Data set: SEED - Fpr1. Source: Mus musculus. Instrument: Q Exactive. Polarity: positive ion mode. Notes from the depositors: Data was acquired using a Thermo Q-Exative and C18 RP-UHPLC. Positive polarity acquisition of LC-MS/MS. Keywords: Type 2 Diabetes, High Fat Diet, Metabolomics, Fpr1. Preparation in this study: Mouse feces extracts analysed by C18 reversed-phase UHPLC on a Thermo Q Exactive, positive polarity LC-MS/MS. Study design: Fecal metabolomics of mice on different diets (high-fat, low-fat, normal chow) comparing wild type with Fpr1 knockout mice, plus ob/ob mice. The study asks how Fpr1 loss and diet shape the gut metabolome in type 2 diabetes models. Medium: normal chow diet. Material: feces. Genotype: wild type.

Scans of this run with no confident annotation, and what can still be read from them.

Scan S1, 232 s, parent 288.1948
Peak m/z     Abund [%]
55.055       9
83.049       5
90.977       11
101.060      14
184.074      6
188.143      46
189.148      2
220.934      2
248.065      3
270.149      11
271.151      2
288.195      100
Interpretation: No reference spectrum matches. Candidate ion formulas, none certain: C18H26NO2+, score 0.28. Small ions: 101.060 C5H9O2+, 83.049 C5H7O+, 55.055 C4H7+.

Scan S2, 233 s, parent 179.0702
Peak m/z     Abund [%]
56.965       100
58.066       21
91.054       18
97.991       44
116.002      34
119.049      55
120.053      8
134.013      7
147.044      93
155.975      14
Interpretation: Ion formula C10H11O3+; adduct and structure open.

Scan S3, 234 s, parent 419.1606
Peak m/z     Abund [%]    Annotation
70.065       2            C4H8N+
71.086       2            C5H11+
81.024       1
90.977       2
91.054       2            C7H7+
107.086      2            C8H11+
128.073      2
177.076      1            C7H13O5+
266.809      2
289.097      10           C13H18N2NaO2S+ (C6H10O3 lost)
308.255      2
401.155      5
419.161      100          C19H28N2NaO5S+ precursor
Interpretation: Likely formula C19H28N2O5S ([M+Na]+, ion C19H28N2NaO5S+). A better scan would help confirm this.
Possible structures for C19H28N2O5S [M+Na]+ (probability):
CC(C)(CO)C(O)C(=O)NCCC(=O)NCCSC(=O)Cc1ccccc1 (in silico) (17%)
other (83%)

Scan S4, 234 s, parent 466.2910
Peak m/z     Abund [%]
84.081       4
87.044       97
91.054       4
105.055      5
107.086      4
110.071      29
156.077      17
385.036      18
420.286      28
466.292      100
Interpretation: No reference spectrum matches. Candidate ion formulas, none certain: C24H40N3O6+, score 0.76. Top candidate: [M+H]+ of C24H39N3O6. Under C24H40N3O6+: fragment formulas: 420.286 C23H38N3O4+, 156.077 C6H10N3O2+, 110.071 C5H8N3+, 107.086 C8H11+, 105.055 C4H9O3+, 91.054 C7H7+, 87.044 C4H7O2+, 84.081 C5H10N+. Mass differences fit CH2O2 to 420.286.

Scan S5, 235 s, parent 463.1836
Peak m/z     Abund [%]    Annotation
67.055       1            C5H7+
84.081       2            C5H10N+
86.096       1            C5H12N+
95.086       2            C7H11+
116.123      1
118.086      5            C5H12NO2+
119.090      2
136.062      2
152.057      11
283.693      1
448.156      2
458.044      1
463.184      100          C24H28N2NaO6+ precursor
Interpretation: Likely Diferuloyl putrescine, COc1cc(C=CC(=O)NCCCCNC(=O)C=Cc2ccc(O)c(OC)c2)ccc1O (C24H28N2O6, [M+Na]+). Likely class: Cinnamic acids and derivatives. This ion alone may not settle the call.

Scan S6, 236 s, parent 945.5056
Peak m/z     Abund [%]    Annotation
85.029       43           C4H5O2+
91.039       24           C3H7O3+
95.086       36           C7H11+
97.028       39           C5H5O2+
109.101      29           C8H13+
133.101      23           C10H13+
135.117      26           C10H15+
141.018      100          C6H5O4+
145.049      14           C6H9O4+
147.117      14           C11H15+
149.133      21           C11H17+
163.060      23           C6H11O5+
175.148      25           C13H19+
201.164      27           C15H21+
215.180      15           C16H23+
421.345      80           C30H45O+
439.357      50           C30H47O2+
457.368      14           C30H49O3+
Interpretation: Likely formula C47H76O19 ([M+H]+, ion C47H77O19+).
Possible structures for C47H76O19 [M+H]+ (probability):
Kudzusaponin SA2, CC1(C)CC2C3=CCC4C5(C)CCC(OC6OC(C(=O)O)C(O)C(O)C6OC6OC(CO)C(O)C(O)C6O)C(C)(CO)C5CCC4(C)C3(C)CCC2(C)C(OC2OCC(O)C(O)C2O)C1O (15%)
other (85%)

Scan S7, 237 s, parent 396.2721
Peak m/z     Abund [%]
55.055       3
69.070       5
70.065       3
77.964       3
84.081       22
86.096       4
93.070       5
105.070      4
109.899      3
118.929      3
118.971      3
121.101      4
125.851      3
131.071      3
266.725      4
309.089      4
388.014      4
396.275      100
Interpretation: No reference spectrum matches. Candidate ion formulas, none certain: C26H38NS+, score 0.11. Small ions: 121.101 C9H13+, 105.070 C8H9+, 93.070 C7H9+, 86.096 C5H12N+, 84.081 C5H10N+, 70.065 C4H8N+, 69.070 C5H9+, 55.055 C4H7+.

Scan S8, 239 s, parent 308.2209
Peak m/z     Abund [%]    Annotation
81.070       4            C6H9+
84.081       1            C5H10N+
85.065       1            C5H9O+
91.054       1            C7H7+
93.070       2            C7H9+
95.086       1            C7H11+
109.101      2            C8H13+ (C10H17NO3 lost)
147.080      1            C10H11O+ (C8H19NO2 lost)
152.057      2
262.217      2            C17H28NO+ (CH2O2 lost)
263.081      7
273.185      1            C18H25O2+ (H2O + NH3 lost)
274.837      1
281.092      2
290.182      2
290.211      24           C18H28NO2+ (H2O lost)
291.192      2
308.222      100          C18H30NO3+ precursor
Interpretation: Likely formula C18H29NO3 ([M+H]+, ion C18H30NO3+).

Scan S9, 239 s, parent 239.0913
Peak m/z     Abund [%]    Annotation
91.054       10           C7H7+ benzyl/tropylium
119.049      24           C8H7O+ (C4H8O4 lost)
147.044      23           C9H7O2+ coumaroyl acylium
172.097      11
175.039      77           C10H7O3+ (C2H8O2 lost)
207.065      100          C11H11O4+ (CH4O lost)
208.069      6
Interpretation: Likely Methyl sinapate, COC(=O)C=Cc1cc(OC)c(O)c(OC)c1 (C12H14O5, [M+H]+). Likely class: Cinnamic acids and derivatives.
Possible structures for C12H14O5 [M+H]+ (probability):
Methyl sinapate, COC(=O)C=Cc1cc(OC)c(O)c(OC)c1 (75%)
methyl 5-hydroxy-4-methoxy-2-(1-methoxyethenyl)benzoate, C=C(OC)c1cc(OC)c(O)cc1C(=O)OC (7%)
other (18%)

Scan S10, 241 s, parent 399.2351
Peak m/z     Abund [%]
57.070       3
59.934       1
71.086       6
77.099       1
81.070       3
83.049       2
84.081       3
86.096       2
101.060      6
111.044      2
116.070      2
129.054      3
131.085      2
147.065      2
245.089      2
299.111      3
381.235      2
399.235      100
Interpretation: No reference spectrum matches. Formula: undetermined. Small ions: 131.085 C10H11+, 116.070 C5H10NO2+, 111.044 C6H7O2+, 101.060 C5H9O2+, 86.096 C5H12N+, 84.081 C5H10N+, 83.049 C5H7O+, 81.070 C6H9+, 71.086 C5H11+, 57.070 C4H9+.

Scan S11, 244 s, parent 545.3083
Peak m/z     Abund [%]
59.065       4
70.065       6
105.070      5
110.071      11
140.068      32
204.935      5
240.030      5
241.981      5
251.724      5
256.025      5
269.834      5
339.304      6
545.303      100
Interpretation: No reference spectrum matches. Formula: undetermined. Small ions: 110.071 C5H8N3+, 105.070 C8H9+, 70.065 C4H8N+.

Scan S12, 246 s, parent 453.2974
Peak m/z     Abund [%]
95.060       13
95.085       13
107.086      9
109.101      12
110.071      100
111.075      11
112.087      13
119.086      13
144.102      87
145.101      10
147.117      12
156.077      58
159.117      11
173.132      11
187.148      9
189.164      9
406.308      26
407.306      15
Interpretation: Tentative composition C29H41O4+. A better scan would help confirm this.

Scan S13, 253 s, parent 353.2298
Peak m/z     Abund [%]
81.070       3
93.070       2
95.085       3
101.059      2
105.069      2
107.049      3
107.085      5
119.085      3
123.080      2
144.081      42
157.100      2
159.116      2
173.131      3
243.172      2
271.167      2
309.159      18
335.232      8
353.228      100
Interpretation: Tentative composition C18H34NaO5+.

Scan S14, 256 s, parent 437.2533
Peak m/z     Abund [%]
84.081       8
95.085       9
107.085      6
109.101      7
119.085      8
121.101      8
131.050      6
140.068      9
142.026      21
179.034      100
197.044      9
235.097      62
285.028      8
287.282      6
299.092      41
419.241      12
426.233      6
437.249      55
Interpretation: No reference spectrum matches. Formula: undetermined. Small ions: 121.101 C9H13+, 119.085 C9H11+, 109.101 C8H13+, 107.085 C8H11+, 95.085 C7H11+, 84.081 C5H10N+.

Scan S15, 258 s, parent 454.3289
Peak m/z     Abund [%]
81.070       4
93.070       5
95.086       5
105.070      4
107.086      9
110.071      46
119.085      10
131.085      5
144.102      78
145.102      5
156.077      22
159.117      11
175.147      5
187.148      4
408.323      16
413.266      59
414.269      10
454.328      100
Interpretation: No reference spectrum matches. Formula: undetermined. Mass differences fit CH2O2 to 408.323. Small ions: 159.117 C12H15+, 156.077 C6H10N3O2+, 145.102 C11H13+, 144.102 C7H14NO2+, 131.085 C10H11+, 119.085 C9H11+, 110.071 C5H8N3+, 107.086 C8H11+, 95.086 C7H11+, 93.070 C7H9+, 81.070 C6H9+.

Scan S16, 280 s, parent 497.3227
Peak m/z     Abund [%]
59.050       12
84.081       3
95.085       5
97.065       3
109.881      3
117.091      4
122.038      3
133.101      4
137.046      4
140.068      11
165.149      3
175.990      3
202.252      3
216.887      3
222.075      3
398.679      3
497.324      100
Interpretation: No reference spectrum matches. Formula: undetermined. Small ions: 133.101 C10H13+, 117.091 C6H13O2+, 97.065 C6H9O+, 95.085 C7H11+, 84.081 C5H10N+, 59.050 C3H7O+.

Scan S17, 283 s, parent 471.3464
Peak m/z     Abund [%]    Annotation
81.070       18           C6H9+
95.086       33           C7H11+
109.101      21           C8H13+
111.080      20           C7H11O+
119.086      22           C9H11+
121.101      24           C9H13+
133.101      16           C10H13+
147.117      23           C11H15+
149.132      17           C11H17+
159.117      22           C12H15+
161.132      16           C12H17+
163.148      18           C12H19+
173.132      24           C13H17+
175.148      17           C13H19+
187.148      22           C14H19+
189.164      27           C14H21+
201.164      20           C15H21+
431.277      100
Interpretation: Likely formula C30H46O4 ([M+H]+, ion C30H47O4+). Likely class: Prenol lipids.

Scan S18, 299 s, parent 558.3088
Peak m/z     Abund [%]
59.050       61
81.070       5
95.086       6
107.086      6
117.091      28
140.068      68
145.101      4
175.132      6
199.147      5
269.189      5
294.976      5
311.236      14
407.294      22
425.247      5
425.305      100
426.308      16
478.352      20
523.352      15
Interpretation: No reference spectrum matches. Formula: undetermined. Mass differences fit SO3 to 478.352. Small ions: 117.091 C6H13O2+, 107.086 C8H11+, 95.086 C7H11+, 81.070 C6H9+, 59.050 C3H7O+.

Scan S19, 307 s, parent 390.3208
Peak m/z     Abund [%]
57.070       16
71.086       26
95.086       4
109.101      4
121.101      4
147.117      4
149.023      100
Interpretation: Likely formula C21H40O5 ([M+NH4]+, ion C21H44NO5+).

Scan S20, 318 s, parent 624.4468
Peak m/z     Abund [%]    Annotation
95.086       42           C7H11+
109.101      33           C8H13+
121.101      27           C9H13+
133.102      28           C10H13+
147.117      33           C11H15+
149.133      30           C11H17+
159.117      30           C12H15+
175.148      27           C13H19+
177.164      34           C13H21+
187.148      27           C14H19+
189.164      52           C14H21+
201.164      36           C15H21+
203.179      29           C15H23+
207.174      40           C14H23O+
215.179      31           C16H23+
421.347      52
439.357      100
457.369      44           C30H49O3+ (C5H13NO5 lost)
Interpretation: Likely formula C35H58O8 ([M+NH4]+, ion C35H62NO8+). Likely class: Prenol lipids.
Possible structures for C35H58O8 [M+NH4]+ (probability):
CC1(C)CC2C3=CCC4C5(C)CCC(O)C(C)(CO)C5CCC4(C)C3(C)CCC2(C)C(OC2OCC(O)C(O)C2O)C1O (13%)
CC1(C)CC2C3=CCC4C5(C)CCC(O)C(C)(CO)C5CCC4(C)C3(C)CCC2(C)C(O)C1OC1OCC(O)C(O)C1O (5%)
other (82%)

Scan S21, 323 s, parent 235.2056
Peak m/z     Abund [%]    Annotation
57.070       84           C4H9+ (C12H18O lost)
81.070       31           C6H9+ (C10H18O lost)
91.054       21           C7H7+ (C9H20O lost)
93.070       30           C7H9+ (C9H18O lost)
95.086       70           C7H11+ (C9H16O lost)
107.086      31           C8H11+ (C8H16O lost)
109.101      28           C8H13+ (C8H14O lost)
118.087      18
121.101      43           C9H13+ (C7H14O lost)
126.055      35
128.135      19
135.117      19           C10H15+ (C6H12O lost)
149.133      23           C11H17+ (C5H10O lost)
161.060      24
179.107      100
189.127      19
217.197      27
235.206      81           C16H27O+ precursor
Interpretation: Ion formula C16H27O+; adduct and structure open.

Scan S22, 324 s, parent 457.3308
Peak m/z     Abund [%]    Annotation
81.070       46           C6H9+
93.070       34           C7H9+
95.086       100          C7H11+
107.086      54           C8H11+
109.101      76           C8H13+
119.086      54           C9H11+
121.101      53           C9H13+
133.101      41           C10H13+
135.117      35           C10H15+
145.101      38           C11H13+
147.117      41           C11H15+
149.132      36           C11H17+
159.117      37           C12H15+
161.132      51           C12H17+
163.148      46           C12H19+
173.133      36           C13H17+
175.148      44           C13H19+
187.148      40           C14H19+
Interpretation: Ion formula C29H45O4+; adduct and structure open. A better scan would help confirm this.

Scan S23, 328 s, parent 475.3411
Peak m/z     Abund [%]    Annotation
81.070       16           C6H9+
95.085       18           C7H11+
105.070      6            C8H9+
107.085      16           C8H11+
109.101      16           C8H13+
119.086      6            C9H11+
121.101      7            C9H13+
145.101      6            C11H13+
147.117      13           C11H15+
149.132      6            C11H17+
161.133      13           C12H17+
173.132      7            C13H17+
175.148      30           C13H19+
177.164      16           C13H21+
187.148      6            C14H19+
201.164      7            C15H21+
304.263      100
439.322      6            C29H43O3+ (2 H2O lost)
Interpretation: Ion formula C29H47O5+; adduct and structure open. This ion alone may not settle the call.

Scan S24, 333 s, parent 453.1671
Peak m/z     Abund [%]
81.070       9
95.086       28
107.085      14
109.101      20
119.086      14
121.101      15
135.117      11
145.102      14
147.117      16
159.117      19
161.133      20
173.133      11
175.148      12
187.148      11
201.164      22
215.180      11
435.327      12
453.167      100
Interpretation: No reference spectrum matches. Formula: undetermined. Small ions: 173.133 C13H17+, 161.133 C12H17+, 159.117 C12H15+, 147.117 C11H15+, 145.102 C11H13+, 135.117 C10H15+, 121.101 C9H13+, 119.086 C9H11+, 109.101 C8H13+, 107.085 C8H11+, 95.086 C7H11+, 81.070 C6H9+.

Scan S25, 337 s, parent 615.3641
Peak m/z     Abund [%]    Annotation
162.055      61           C9H8NO2+
190.050      35           C10H8NO3+
208.061      100          C10H10NO4+
355.263      27           C24H35O2+
Interpretation: Tentative composition C34H51N2O8+. Likely class: Steroids and steroid derivatives.
